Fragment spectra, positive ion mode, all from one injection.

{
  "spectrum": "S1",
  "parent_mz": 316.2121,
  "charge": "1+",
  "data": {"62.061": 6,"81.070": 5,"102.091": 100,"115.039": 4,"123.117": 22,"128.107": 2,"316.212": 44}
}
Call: Ion C16H30NO5+, likely [M+H]+ of C16H29NO5; structure open. tR 139 s.
Ranked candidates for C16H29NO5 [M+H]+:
COC(=O)CCC(=O)OCCN1C(C)(C)CC(O)CC1(C)C 0.11
CC1(C)CC(OC(=O)CCCC(=O)O)CC(C)(C)N1CCO (in silico) 0.03
COC(=O)CCC(=O)OC1CC(C)(C)N(CCO)C(C)(C)C1 (in silico) 0.03
none of these 0.83
Annotated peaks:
62.061 C2H8NO+
81.070 C6H9+
102.091 C5H12NO+
115.039 C5H7O3+
123.117 C9H15+
316.212 precursor

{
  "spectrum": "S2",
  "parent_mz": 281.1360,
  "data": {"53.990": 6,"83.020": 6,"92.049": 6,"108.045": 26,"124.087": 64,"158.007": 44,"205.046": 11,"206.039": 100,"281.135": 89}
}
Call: Ion formula probably C13H22NaO5+. A better scan would help confirm this. tR 139 s.

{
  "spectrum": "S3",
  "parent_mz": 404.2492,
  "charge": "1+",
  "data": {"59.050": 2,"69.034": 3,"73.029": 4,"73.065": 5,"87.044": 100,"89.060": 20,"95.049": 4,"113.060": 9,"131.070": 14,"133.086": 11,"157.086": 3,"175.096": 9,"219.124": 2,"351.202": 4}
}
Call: Ion formula probably C16H38NO10+. This ion alone may not settle the call. tR 141 s.
Annotated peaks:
73.029 C3H5O2+
73.065 C4H9O+
87.044 C4H7O2+
89.060 C4H9O2+
113.060 C6H9O2+
131.070 C6H11O3+
133.086 C6H13O3+
175.096 C8H15O4+

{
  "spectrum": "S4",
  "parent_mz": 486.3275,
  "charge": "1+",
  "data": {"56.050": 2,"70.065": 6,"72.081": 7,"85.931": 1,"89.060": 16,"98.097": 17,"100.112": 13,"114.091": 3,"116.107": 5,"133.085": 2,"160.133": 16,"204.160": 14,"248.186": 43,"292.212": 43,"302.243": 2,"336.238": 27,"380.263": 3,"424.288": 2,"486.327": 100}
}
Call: Ion formula probably C22H48NO10+. tR 144 s.
Ranked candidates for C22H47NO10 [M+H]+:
CCN(CCOCCOCCOCCO)CCOCCOCCOCCOCCOCCO (in silico) 0.09
CCN(CCOCCOCCOCCOCCO)CCOCCOCCOCCOCCO (in silico) 0.07
none of these 0.84
Annotated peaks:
56.050 C3H6N+
70.065 C4H8N+
72.081 C4H10N+
89.060 C4H9O2+
98.097 C6H12N+
100.112 C6H14N+
114.091 C6H12NO+
116.107 C6H14NO+
133.085 C6H13O3+
160.133 C8H18NO2+
204.160 C10H22NO3+
248.186 C12H26NO4+
292.212 C14H30NO5+
336.238 C16H34NO6+
380.263 C18H38NO7+
486.327 precursor

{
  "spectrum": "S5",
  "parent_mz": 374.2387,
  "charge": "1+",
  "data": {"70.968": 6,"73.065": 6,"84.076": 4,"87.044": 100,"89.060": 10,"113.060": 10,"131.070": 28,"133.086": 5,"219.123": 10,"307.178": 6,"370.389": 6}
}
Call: Ion formula probably C15H36NO9+. tR 144 s.
Ranked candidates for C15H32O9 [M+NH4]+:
COC(O)COCCOCCOCCOCCOCCOCCO 0.41
none of these 0.59
Annotated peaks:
73.065 C4H9O+
87.044 C4H7O2+
89.060 C4H9O2+
113.060 C6H9O2+
131.070 C6H11O3+
133.086 C6H13O3+

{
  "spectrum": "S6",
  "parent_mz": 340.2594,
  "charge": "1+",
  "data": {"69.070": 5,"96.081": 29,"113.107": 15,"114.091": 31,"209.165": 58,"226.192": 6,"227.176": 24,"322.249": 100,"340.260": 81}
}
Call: Likely O=C1CCCCCNC(=O)CCCCCNC(=O)CCCCCN1 (C18H33N3O3, [M+H]+). tR 147 s.
Ranked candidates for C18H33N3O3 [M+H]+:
O=C1CCCCCNC(=O)CCCCCNC(=O)CCCCCN1 0.75
none of these 0.25
Annotated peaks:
69.070 C5H9+
96.081 C6H10N+
113.107 C6H13N2+
114.091 C6H12NO+
209.165 C12H21N2O+
226.192 C12H24N3O+
227.176 C12H23N2O2+
322.249 C18H32N3O2+ loss of H2O
340.260 precursor

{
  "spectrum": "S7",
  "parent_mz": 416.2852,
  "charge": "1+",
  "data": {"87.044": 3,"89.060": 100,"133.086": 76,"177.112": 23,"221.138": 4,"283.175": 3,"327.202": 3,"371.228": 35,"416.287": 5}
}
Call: Ion C18H42NO9+, likely [M+NH4]+ of C18H38O9; structure open. tR 148 s.
Ranked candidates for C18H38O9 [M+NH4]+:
3,6,9,12,15,18,21,24-octaoxahexacosan-1-ol, CCOCCOCCOCCOCCOCCOCCOCCOCCO 0.41
none of these 0.59
Annotated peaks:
89.060 C4H9O2+
133.086 C6H13O3+
177.112 C8H17O4+
221.138 C10H21O5+
371.228 C16H35O9+ loss of C2H7N
416.287 precursor

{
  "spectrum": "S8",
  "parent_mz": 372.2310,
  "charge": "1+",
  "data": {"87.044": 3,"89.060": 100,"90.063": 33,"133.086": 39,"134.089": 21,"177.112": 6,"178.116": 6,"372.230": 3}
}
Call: Low-mass fragments fit 133.086 C6H13O3+, 89.060 C4H9O2+. Commonly read as 133.086 (polyethylene glycol unit), 89.060 (polyethylene glycol unit), though other structures fit. tR 149 s.

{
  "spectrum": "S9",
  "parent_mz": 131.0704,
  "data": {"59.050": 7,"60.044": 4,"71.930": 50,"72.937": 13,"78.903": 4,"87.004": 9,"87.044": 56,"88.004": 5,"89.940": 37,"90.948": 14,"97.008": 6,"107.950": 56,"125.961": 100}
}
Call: Likely inorganic or metal-containing ion. A better scan would help confirm this. tR 149 s.

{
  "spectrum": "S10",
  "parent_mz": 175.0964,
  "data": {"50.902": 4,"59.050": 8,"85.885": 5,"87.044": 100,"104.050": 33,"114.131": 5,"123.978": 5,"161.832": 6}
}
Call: Ion C8H15O4+, likely [M+H]+ of C8H14O4; structure open. tR 150 s.
Ranked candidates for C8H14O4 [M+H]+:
2-ethoxy-2,6-dimethyl-1,3-dioxan-4-one, CCOC1(C)OC(=O)CC(C)O1 0.12
CC12OCCOC1(C)OCCO2 0.04
none of these 0.84
Annotated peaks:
59.050 C3H7O+
87.044 C4H7O2+ loss of C4H8O2

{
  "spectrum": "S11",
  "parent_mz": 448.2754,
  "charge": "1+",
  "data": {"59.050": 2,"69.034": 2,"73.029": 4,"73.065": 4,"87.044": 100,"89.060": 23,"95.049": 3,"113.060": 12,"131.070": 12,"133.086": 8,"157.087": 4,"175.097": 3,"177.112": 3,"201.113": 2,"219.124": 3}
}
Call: Ion formula probably C18H42NO11+. tR 153 s.
Annotated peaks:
87.044 C4H7O2+
89.060 C4H9O2+
113.060 C6H9O2+
131.070 C6H11O3+
133.086 C6H13O3+
157.087 C8H13O3+

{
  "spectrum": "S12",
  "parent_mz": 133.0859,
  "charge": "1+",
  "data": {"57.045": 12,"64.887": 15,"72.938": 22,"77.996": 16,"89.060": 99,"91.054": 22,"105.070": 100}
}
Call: Low-mass fragments fit 89.060 C4H9O2+, 57.045 C2H5N2+. Commonly read as 89.060 (polyethylene glycol unit), though other structures fit. tR 153 s.

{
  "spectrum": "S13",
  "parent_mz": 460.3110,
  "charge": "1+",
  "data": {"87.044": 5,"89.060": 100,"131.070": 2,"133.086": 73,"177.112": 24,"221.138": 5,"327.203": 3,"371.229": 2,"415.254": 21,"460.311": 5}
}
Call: Tentatively PEG-10EO, CCOCCOCCOCCOCCOCCOCCOCCOCCOCCO (C20H42O10, [M+NH4]+). tR 159 s.
Ranked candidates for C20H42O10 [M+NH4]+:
PEG-10EO, CCOCCOCCOCCOCCOCCOCCOCCOCCOCCO 0.55
none of these 0.45
Annotated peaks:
87.044 C4H7O2+
89.060 C4H9O2+
133.086 C6H13O3+
177.112 C8H17O4+
221.138 C10H21O5+
415.254 C18H39O10+ loss of C2H7N
460.311 precursor

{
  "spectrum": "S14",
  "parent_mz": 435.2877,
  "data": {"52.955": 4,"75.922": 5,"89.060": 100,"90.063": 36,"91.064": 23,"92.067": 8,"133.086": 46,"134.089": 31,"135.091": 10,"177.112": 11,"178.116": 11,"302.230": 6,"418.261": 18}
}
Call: Losses from the precursor: NH3 to 418.261. Low-mass fragments fit 133.086 C6H13O3+, 89.060 C4H9O2+. Commonly read as 133.086 (polyethylene glycol unit), 89.060 (polyethylene glycol unit), though other structures fit. tR 160 s.

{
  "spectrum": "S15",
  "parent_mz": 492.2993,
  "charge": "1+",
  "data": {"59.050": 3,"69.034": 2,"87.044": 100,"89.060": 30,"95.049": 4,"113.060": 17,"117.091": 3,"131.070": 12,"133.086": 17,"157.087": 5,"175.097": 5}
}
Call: [M+NH4]+ of C20H42O12; a weak lead is OCCOCCOCCOCCOCCOOCCOCCOCCOCCOCCO or something close to it. tR 161 s.
Ranked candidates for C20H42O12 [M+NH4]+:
OCCOCCOCCOCCOCCOOCCOCCOCCOCCOCCO 0.20
none of these 0.80
Annotated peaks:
87.044 C4H7O2+
89.060 C4H9O2+
113.060 C6H9O2+
131.070 C6H11O3+
133.086 C6H13O3+
157.087 C8H13O3+
175.097 C8H15O4+

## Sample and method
Source given for the study: environmental samples
Mass spectrometer: Q Exactive
Run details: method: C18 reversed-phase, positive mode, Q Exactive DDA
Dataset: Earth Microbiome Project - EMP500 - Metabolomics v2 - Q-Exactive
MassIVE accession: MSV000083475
